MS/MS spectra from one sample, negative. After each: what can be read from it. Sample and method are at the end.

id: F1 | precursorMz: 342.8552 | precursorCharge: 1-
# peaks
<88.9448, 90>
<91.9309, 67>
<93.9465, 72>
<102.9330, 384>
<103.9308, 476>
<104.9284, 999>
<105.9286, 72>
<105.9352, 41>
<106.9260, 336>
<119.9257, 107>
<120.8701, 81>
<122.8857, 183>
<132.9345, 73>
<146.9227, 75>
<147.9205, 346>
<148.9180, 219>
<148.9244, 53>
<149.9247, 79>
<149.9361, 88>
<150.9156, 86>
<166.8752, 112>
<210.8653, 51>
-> Likely inorganic or metal-containing ion. (p = 0.80). RT = 13.1 min Collision energy 35.

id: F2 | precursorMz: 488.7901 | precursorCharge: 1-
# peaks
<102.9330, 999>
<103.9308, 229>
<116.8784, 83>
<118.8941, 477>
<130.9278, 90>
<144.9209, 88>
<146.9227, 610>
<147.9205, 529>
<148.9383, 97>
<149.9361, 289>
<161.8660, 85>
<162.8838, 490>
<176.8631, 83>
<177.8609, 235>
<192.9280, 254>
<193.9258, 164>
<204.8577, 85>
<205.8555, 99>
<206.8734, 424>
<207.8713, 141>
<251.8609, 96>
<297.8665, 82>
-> Likely inorganic or metal-containing ion. (p = 0.80). RT = 13.1 min Collision energy 35.

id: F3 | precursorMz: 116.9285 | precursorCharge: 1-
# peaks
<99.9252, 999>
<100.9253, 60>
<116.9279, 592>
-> Likely inorganic or metal-containing ion. This scan alone may not settle the call. (p = 0.78). RT = 13.1 min Collision energy 35.

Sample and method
Organism or sample type: Homo sapiens
Acquired on: Thermo Orbitrap Fusion Lumos Tribrid
Study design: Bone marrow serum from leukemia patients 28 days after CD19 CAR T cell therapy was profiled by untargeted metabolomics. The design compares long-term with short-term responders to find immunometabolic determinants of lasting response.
Sample: treatment: CD19 CAR T cell therapy; time: day 28 after CAR T infusion; clinical group: leukemia, short-term responder to CD19 CAR T therapy; material: bone marrow serum; method: reversed-phase negative
Data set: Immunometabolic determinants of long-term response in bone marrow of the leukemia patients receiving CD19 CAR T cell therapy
